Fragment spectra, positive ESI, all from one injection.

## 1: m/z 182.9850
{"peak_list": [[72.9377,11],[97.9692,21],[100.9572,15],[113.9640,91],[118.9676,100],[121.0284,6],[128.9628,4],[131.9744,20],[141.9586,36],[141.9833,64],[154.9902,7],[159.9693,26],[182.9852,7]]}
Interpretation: Likely iron adduct ion: FeC5H7N2O2+. Observed at 826 s.

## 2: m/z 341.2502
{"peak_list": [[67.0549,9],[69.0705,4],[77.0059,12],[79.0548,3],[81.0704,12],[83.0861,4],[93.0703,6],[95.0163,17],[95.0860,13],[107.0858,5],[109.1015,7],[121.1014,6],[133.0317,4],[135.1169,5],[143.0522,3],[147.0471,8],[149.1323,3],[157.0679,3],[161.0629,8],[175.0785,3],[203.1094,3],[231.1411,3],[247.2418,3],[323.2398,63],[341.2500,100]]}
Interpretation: Losses from the precursor: H2O to 323.2398. By mass alone: 135.1169 C10H15+, 121.1014 C9H13+, 109.1015 C8H13+, 107.0858 C8H11+, 95.0860 C7H11+, 93.0703 C7H9+, 83.0861 C6H11+, 81.0704 C6H9+, 69.0705 C5H9+, 67.0549 C5H7+. Formula: undetermined. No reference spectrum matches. Observed at 826 s.

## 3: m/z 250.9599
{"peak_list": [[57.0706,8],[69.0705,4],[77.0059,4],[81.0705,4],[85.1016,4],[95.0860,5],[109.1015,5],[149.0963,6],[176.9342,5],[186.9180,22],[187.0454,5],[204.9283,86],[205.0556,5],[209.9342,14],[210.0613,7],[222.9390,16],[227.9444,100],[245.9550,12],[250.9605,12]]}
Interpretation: Likely inorganic or metal-containing ion. Observed at 827 s.

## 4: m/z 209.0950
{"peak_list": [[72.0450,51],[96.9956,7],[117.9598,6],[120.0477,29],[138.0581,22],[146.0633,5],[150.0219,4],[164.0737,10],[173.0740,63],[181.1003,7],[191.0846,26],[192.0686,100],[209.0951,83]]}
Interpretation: Best ion formula, uncertain: C7H17N2O3S+. The call may need more than this one scan. Observed at 827 s.
Peak formulas, by exact mass: m/z 72.0450 C3H6NO+ | m/z 96.9956 CH5O3S+ | m/z 120.0477 C4H10NOS+ | m/z 138.0581 C4H12NO2S+ | m/z 146.0633 C6H12NOS+ | m/z 150.0219 C4H8NO3S+ | m/z 164.0737 C6H14NO2S+ | m/z 173.0740 C7H13N2OS+ | m/z 181.1003 C6H17N2O2S+ | m/z 191.0846 C7H15N2O2S+ | m/z 192.0686 C7H14NO3S+ | m/z 209.0951 precursor

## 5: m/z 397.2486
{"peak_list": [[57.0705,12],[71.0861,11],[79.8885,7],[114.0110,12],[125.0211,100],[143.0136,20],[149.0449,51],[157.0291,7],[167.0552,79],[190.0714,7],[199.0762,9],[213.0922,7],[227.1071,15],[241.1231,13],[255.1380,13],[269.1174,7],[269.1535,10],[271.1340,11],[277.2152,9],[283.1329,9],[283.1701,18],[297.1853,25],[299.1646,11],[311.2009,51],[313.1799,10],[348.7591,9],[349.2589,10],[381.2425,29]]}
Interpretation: By mass alone: 71.0861 C5H11+, 57.0705 C4H9+. Formula: undetermined. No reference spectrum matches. Observed at 827 s.

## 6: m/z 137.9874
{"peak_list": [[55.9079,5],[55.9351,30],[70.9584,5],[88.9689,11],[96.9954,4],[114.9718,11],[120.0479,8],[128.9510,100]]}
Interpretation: Likely inorganic or metal-containing ion. Observed at 828 s.

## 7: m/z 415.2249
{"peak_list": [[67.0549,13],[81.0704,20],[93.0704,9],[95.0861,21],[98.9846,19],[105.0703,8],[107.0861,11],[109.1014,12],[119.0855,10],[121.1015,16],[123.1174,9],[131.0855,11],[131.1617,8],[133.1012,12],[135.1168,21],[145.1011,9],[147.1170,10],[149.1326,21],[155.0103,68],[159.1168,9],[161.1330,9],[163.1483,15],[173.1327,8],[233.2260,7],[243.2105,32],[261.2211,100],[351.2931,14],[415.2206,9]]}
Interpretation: Best ion formula, uncertain: C21H36O6P+. Another ion of the same compound would help confirm this. Observed at 829 s.
Peak formulas, by exact mass: m/z 67.0549 C5H7+ | m/z 81.0704 C6H9+ | m/z 93.0704 C7H9+ | m/z 95.0861 C7H11+ | m/z 98.9846 H4O4P+ | m/z 105.0703 C8H9+ | m/z 107.0861 C8H11+ | m/z 109.1014 C8H13+ | m/z 119.0855 C9H11+ | m/z 121.1015 C9H13+ | m/z 123.1174 C9H15+ | m/z 131.0855 C10H11+ | m/z 133.1012 C10H13+ | m/z 135.1168 C10H15+ | m/z 145.1011 C11H13+ | m/z 147.1170 C11H15+ | m/z 149.1326 C11H17+ | m/z 155.0103 C3H8O5P+ | m/z 159.1168 C12H15+ | m/z 161.1330 C12H17+ | m/z 163.1483 C12H19+ | m/z 173.1327 C13H17+ | m/z 243.2105 C18H27+ | m/z 261.2211 C18H29O+

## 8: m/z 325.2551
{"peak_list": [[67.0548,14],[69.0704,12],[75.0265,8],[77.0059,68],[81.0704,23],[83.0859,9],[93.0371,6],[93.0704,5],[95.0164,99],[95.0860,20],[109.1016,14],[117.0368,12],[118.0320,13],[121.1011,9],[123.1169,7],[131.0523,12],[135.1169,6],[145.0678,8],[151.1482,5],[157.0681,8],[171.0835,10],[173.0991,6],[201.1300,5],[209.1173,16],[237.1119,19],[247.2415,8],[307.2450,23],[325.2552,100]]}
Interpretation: Losses from the precursor: H2O to 307.2450. By mass alone: 151.1482 C11H19+, 135.1169 C10H15+, 123.1169 C9H15+, 121.1011 C9H13+, 109.1016 C8H13+, 95.0860 C7H11+, 93.0704 C7H9+, 83.0859 C6H11+, 81.0704 C6H9+, 69.0704 C5H9+, 67.0548 C5H7+. Formula: undetermined. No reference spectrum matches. Observed at 830 s.

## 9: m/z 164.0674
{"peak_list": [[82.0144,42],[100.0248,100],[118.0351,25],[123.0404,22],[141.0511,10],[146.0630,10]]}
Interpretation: Likely magnesium adduct ion: MgC6H10N3O+. Observed at 832 s.

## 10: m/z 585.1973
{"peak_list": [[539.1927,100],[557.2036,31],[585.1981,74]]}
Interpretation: Losses from the precursor: CO to 557.2036, CH2O2 to 539.1927. Candidate ion formulas, none certain: C30H33O12+, score 0.75. Top candidate: [M+H]+ of C30H32O12. If C30H33O12+: assigned ions: 557.2036 C29H33O11+, 539.1927 C29H31O10+. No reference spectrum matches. Observed at 832 s.

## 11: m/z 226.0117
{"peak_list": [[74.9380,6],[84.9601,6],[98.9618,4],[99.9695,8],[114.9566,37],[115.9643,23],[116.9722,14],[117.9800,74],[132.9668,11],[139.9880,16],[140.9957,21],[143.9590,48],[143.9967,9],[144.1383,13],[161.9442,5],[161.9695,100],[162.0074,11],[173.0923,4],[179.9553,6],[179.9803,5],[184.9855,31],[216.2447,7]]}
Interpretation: Likely inorganic or metal-containing ion. Observed at 833 s.

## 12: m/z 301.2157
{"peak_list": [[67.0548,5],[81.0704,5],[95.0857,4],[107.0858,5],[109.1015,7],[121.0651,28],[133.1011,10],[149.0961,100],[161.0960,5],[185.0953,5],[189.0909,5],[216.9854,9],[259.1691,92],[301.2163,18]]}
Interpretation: C20H29O2+; most likely C20H28O2 as [M+H]+. No structure assigned. Observed at 834 s.
Peak formulas, by exact mass: m/z 67.0548 C5H7+ | m/z 81.0704 C6H9+ | m/z 95.0857 C7H11+ | m/z 107.0858 C8H11+ | m/z 109.1015 C8H13+ | m/z 121.0651 C8H9O+ | m/z 133.1011 C10H13+ | m/z 149.0961 C10H13O+ | m/z 161.0960 C11H13O+ | m/z 189.0909 C12H13O2+ | m/z 259.1691 C17H23O2+ | m/z 301.2163 precursor

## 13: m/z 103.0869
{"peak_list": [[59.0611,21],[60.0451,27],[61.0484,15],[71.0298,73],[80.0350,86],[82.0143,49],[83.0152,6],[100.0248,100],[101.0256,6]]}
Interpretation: Best ion formula, uncertain: C4H11N2O+. Another ion of the same compound would help confirm this. Much of the strong signal is not assigned to this ion. Observed at 836 s.

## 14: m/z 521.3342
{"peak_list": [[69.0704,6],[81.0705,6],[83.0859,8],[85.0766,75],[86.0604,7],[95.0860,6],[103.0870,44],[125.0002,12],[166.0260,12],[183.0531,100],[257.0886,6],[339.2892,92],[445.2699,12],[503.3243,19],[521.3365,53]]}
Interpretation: Losses from the precursor: H2O to 503.3243. By mass alone: 103.0870 C4H11N2O+, 95.0860 C7H11+, 86.0604 C4H8NO+, 85.0766 C4H9N2+, 83.0859 C6H11+, 81.0705 C6H9+, 69.0704 C5H9+. Formula: undetermined. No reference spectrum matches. Observed at 836 s.

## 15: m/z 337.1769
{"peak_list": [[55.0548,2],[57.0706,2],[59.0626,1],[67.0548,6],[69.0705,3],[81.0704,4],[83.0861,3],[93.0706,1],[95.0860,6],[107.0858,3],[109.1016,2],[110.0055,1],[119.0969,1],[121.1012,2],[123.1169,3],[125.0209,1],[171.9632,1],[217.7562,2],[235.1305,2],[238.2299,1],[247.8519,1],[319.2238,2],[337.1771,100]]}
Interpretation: Tentatively CC(C)c1ccc2c(c1)C(=O)CC1C(C)(C(=O)O)CCCC21C (C20H26O3, [M+Na]+). Another ion of the same compound would help confirm this. Observed at 837 s.
Peak formulas, by exact mass: m/z 55.0548 C4H7+ | m/z 57.0706 C4H9+ | m/z 67.0548 C5H7+ | m/z 69.0705 C5H9+ | m/z 81.0704 C6H9+ | m/z 83.0861 C6H11+ | m/z 93.0706 C7H9+ | m/z 95.0860 C7H11+ | m/z 107.0858 C8H11+ | m/z 109.1016 C8H13+ | m/z 121.1012 C9H13+ | m/z 123.1169 C9H15+ | m/z 125.0209 C4H6NaO3+ | m/z 235.1305 C12H20NaO3+ | m/z 337.1771 precursor

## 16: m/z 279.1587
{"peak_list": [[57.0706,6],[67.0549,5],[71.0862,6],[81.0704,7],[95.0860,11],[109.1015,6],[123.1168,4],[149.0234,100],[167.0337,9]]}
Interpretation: C16H23O4+; most likely C16H22O4 as [M+H]+. No structure assigned. Observed at 838 s.
Peak formulas, by exact mass: m/z 57.0706 C4H9+ | m/z 67.0549 C5H7+ | m/z 71.0862 C5H11+ | m/z 81.0704 C6H9+ | m/z 95.0860 C7H11+ | m/z 109.1015 C8H13+ | m/z 123.1168 C9H15+ | m/z 149.0234 C8H5O3+ | m/z 167.0337 C8H7O4+
Possible structures for C16H22O4 [M+H]+ (probability): Dibutyl phthalate, CCCCOC(=O)c1ccccc1C(=O)OCCCC (0.30) | Diisobutyl phthalate, CC(C)COC(=O)c1ccccc1C(=O)OCC(C)C (0.08) | other (0.62)

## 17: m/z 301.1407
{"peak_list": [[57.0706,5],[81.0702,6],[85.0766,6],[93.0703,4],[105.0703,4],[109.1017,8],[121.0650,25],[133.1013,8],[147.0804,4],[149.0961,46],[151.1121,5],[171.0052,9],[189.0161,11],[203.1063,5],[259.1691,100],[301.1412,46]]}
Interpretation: Composition C16H22NaO4+; not identified further. Observed at 838 s.

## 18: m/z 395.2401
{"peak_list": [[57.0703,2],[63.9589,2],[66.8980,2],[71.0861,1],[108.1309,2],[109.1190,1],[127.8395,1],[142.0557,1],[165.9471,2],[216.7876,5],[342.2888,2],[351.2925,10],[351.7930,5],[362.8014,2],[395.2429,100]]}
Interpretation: By mass alone: 71.0861 C5H11+, 57.0703 C4H9+. Formula: undetermined. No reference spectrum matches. Observed at 839 s.

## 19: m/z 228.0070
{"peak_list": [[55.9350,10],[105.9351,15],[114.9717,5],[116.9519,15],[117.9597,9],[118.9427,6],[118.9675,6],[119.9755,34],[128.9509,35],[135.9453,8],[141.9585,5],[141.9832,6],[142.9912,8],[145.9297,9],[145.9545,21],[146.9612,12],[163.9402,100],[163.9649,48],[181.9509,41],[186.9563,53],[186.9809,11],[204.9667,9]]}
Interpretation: Likely inorganic or metal-containing ion. Observed at 840 s.

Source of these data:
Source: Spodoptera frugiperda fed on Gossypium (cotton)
Acquired on: Q Exactive
Preparation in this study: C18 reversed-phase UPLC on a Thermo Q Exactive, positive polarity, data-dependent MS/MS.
Material: larval faeces
Method: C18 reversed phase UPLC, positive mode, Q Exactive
Dataset: Massive Cotton pos gutcontent faeces
